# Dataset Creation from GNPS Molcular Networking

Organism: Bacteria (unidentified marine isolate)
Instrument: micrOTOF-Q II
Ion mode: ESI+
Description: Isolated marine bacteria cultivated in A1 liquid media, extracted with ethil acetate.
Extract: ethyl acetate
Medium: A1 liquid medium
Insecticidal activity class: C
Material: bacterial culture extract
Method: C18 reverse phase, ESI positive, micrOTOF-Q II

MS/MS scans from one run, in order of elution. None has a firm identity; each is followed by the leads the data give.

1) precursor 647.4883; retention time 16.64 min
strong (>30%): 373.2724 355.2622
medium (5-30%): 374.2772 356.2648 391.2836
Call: Tentative formulas, best first: C37H68NaO7+, score 0.09.

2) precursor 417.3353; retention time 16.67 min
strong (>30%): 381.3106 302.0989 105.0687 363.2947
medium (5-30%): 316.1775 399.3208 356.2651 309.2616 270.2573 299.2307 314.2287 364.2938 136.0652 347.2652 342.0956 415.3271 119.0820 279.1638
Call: Best ion formula, uncertain: C27H45O3+.

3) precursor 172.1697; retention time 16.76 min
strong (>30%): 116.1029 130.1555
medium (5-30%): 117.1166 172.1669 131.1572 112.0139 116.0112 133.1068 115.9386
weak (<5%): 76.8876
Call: Ion formula C10H22NO+; adduct and structure open. A better scan would help confirm this. Much of the strong signal is not assigned to this ion.
